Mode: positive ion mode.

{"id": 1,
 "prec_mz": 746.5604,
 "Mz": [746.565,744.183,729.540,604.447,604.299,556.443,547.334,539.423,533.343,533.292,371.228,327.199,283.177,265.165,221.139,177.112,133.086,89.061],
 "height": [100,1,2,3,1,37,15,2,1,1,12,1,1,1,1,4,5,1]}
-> Fragments: 547.334 C24H51O13+, 371.228 C16H35O9+. Ion formula probably C37H80NO13+. Eluted at 1.6 min.

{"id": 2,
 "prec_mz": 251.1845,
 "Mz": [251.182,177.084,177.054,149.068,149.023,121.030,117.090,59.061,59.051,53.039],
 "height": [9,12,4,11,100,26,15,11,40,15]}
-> Fragments with one fitting formula: 59.061 C2H7N2+, 53.039 C4H5+. Formula: undetermined. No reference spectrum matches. Eluted at 1.7 min.

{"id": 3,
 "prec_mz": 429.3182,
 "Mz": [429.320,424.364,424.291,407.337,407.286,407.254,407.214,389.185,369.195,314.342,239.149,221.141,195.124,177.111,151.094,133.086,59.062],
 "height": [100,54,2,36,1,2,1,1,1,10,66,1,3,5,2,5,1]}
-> Ion formula probably C22H46NaO6+. This ion alone may not settle the call. Eluted at 1.7 min.

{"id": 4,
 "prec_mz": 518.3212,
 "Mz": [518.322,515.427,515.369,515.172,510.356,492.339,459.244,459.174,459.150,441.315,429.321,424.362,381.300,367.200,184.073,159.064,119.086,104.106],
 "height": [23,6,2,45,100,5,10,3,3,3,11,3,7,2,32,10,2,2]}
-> Ion formula probably C24H50NNaO7P+. A better scan would help confirm this. Much of the strong signal is not assigned to this ion. Eluted at 1.7 min.

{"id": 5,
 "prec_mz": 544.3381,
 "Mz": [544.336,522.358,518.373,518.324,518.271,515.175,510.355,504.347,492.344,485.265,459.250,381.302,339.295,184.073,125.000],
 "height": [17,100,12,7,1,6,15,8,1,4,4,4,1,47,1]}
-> Fragment formulas: 504.347 C26H51NO6P+, 485.265 C23H43NaO7P+. Ion formula C26H52NNaO7P+; adduct and structure open. Much of the strong signal is not assigned to this ion. Eluted at 1.7 min.

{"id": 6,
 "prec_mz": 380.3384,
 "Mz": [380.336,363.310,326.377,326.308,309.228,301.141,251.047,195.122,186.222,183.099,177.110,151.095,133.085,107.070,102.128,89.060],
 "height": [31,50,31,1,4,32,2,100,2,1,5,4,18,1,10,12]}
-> Neutral losses: NH3 to 363.310. Fragment formulas: 363.310 C20H43O5+, 195.122 C8H19O5+, 151.095 C6H15O4+. Likely 3,6,9,12-Tetraoxatetracosan-1-ol, CCCCCCCCCCCCOCCOCCOCCOCCO or a close isomer (C20H42O5, [M+NH4]+). Class: Organooxygen compounds. Eluted at 1.7 min.
Ranked candidates for C20H42O5 [M+NH4]+: 0.77 3,6,9,12-Tetraoxatetracosan-1-ol, CCCCCCCCCCCCOCCOCCOCCOCCO | 0.04 2-[2-[2-[2-(3-methylundecoxy)ethoxy]ethoxy]ethoxy]ethanol, CCCCCCCCC(C)CCOCCOCCOCCOCCO | 0.19 none of these

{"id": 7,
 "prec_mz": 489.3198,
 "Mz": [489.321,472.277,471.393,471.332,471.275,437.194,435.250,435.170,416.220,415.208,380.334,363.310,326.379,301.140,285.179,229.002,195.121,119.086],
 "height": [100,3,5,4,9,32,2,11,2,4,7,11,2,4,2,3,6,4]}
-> Ion formula probably C24H50KO7+. This ion alone may not settle the call. Eluted at 1.7 min.

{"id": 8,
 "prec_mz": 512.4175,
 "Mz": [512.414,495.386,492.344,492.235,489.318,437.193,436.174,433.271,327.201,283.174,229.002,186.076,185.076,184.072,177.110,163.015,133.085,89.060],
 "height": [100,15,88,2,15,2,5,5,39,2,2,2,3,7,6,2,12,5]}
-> C26H58NO8+; most likely C26H54O8 as [M+NH4]+. No structure assigned. Eluted at 1.7 min.

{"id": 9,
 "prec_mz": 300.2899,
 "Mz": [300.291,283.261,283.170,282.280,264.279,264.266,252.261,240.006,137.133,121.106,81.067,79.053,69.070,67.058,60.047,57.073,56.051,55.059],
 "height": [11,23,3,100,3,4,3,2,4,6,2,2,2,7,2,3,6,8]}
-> C18H38NO2+; most likely C18H37NO2 as [M+H]+. No structure assigned. Eluted at 1.7 min.

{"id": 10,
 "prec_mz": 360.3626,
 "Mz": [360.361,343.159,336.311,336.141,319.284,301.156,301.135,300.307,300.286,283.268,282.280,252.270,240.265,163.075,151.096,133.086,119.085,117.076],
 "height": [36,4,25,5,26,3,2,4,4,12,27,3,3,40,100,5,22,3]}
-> Ion formula C25H46N+; adduct and structure open. A better scan would help confirm this. Much of the strong signal is not assigned to this ion. Eluted at 1.7 min.

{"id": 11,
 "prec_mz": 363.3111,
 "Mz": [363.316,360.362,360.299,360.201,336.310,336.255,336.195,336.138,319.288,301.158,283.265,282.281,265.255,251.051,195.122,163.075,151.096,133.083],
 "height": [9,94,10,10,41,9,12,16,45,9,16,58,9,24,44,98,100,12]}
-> Main product ions: 195.122 C8H19O5+, 151.096 C6H15O4+. Tentatively 3,6,9,12-Tetraoxatetracosan-1-ol, CCCCCCCCCCCCOCCOCCOCCOCCO or a related isomer (C20H42O5, [M+H]+). Eluted at 1.8 min.

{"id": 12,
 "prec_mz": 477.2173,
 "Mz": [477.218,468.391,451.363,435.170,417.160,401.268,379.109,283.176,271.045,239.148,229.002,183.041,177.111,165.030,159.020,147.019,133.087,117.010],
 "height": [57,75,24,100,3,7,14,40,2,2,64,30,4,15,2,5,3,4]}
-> Neutral losses: C3H6 to 435.170. Ion formula probably C22H39O7P2+. A better scan would help confirm this. Eluted at 1.8 min.

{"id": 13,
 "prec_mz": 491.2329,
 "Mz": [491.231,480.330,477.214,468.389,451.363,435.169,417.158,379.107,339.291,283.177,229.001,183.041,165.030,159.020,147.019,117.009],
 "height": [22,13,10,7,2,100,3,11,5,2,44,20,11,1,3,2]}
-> Neutral losses: C4H8 to 435.169. Ion formula probably C23H41O7P2+. Eluted at 1.8 min.

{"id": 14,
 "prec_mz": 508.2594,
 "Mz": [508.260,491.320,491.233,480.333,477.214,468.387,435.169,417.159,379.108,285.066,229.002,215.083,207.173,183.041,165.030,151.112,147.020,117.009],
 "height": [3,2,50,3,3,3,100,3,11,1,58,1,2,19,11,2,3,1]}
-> Neutral losses: NH3 to 491.233. Ion formula probably C23H44NO7P2+. Eluted at 1.8 min.

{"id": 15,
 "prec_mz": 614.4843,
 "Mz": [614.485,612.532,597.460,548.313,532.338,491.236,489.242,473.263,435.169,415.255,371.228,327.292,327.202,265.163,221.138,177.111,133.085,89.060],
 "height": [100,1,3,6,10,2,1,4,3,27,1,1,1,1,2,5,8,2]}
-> Fragment formulas: 415.255 C18H39O10+, 177.111 C8H17O4+, 133.085 C6H13O3+. C31H68NO10+; most likely C31H64O10 as [M+NH4]+. No structure assigned. Eluted at 1.8 min.
Ranked candidates for C31H64O10 [M+NH4]+: 0.17 CCCCCCCCCCCCCOCCOCCOCCOCCOCCOCCOCCOCCOCCO | 0.07 CC(C)CCCCCCCCCCOCCOCCOCCOCCOCCOCCOCCOCCOCCO | 0.06 CCCCCCCCCCCC(C)OCCOCCOCCOCCOCCOCCOCCOCCOCCO (in silico) | 0.70 none of these

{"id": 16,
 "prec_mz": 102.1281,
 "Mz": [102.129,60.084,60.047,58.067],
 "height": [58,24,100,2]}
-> Ion formula probably C6H16N+. Much of the strong signal is not assigned to this ion. Eluted at 1.8 min.

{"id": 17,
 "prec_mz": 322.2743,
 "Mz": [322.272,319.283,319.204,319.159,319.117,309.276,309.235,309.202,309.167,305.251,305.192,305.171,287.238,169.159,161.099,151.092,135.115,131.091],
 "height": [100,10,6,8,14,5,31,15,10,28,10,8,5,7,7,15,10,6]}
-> Main product ions: 287.238 C20H31O+, 169.159 C11H21O+. Ion formula C20H36NO2+; adduct and structure open. Eluted at 1.8 min.

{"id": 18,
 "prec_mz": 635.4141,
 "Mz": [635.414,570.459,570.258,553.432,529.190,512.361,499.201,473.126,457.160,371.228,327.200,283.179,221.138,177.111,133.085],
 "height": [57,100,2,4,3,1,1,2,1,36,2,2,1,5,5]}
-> Ion formula probably C31H64KO10+. This ion alone may not settle the call. Much of the strong signal is not assigned to this ion. Eluted at 1.8 min.

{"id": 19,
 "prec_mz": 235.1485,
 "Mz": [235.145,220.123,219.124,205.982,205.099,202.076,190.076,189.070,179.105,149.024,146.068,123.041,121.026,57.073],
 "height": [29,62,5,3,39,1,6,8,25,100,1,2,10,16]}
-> Ion formula probably C18H19+. A better scan would help confirm this. Eluted at 1.8 min.

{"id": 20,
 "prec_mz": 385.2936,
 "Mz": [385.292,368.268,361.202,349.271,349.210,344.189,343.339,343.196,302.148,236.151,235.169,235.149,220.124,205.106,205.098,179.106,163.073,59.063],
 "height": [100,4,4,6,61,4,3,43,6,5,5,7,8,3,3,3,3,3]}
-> Ion formula probably C20H42NaO5+. A better scan would help confirm this. Much of the strong signal is not assigned to this ion. Eluted at 1.8 min.

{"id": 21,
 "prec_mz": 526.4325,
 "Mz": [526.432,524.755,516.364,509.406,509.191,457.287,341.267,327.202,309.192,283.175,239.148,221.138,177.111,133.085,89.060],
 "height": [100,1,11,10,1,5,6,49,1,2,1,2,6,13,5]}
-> Neutral losses: NH3 to 509.406. Fragments: 509.406 C27H57O8+, 327.202 C14H31O8+. C27H60NO8+; most likely C27H56O8 as [M+NH4]+. No structure assigned. Class: Organooxygen compounds. Eluted at 1.9 min.

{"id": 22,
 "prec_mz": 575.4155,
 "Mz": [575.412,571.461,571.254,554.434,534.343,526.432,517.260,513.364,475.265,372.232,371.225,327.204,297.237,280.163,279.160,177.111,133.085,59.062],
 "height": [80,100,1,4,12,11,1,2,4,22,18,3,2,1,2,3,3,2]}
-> Ion formula C29H60NaO9+; adduct and structure open. This ion alone may not settle the call. Much of the strong signal is not assigned to this ion. Eluted at 1.9 min.

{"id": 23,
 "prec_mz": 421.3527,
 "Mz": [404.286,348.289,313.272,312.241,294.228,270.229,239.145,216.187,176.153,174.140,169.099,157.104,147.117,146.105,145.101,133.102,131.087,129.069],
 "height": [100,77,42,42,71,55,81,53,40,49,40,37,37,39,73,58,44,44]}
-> Ion formula probably C23H49O6+. A better scan would help confirm this. Much of the strong signal is not assigned to this ion. Eluted at 2.0 min.

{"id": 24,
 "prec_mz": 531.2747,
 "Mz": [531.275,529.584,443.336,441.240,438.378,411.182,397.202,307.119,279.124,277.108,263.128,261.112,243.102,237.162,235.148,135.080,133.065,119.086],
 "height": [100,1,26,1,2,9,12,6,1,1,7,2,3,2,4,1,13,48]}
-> Ion formula probably C33H39O6+. This ion alone may not settle the call. Eluted at 2.1 min.

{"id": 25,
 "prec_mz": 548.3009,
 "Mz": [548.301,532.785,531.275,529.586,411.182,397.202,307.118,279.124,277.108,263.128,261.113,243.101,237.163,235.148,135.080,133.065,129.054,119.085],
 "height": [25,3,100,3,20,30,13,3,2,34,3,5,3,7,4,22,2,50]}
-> Neutral losses: NH3 to 531.275. Peaks explained: 531.275 C33H39O6+, 411.182 C24H27O6+, 397.202 C24H29O5+, 263.128 C15H19O4+, 133.065 C9H9O+, 119.085 C9H11+. C33H42NO6+; most likely C33H38O6 as [M+NH4]+. No structure assigned. Eluted at 2.1 min.

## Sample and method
Organism: Mus musculus
Sample: genotype: ABCA1/ABCG1 double knockout, RPE specific (Tyrosinase Cre); sex: female; time: 1 year old; material: retinal tissue; method: QTOF positive mode
Study: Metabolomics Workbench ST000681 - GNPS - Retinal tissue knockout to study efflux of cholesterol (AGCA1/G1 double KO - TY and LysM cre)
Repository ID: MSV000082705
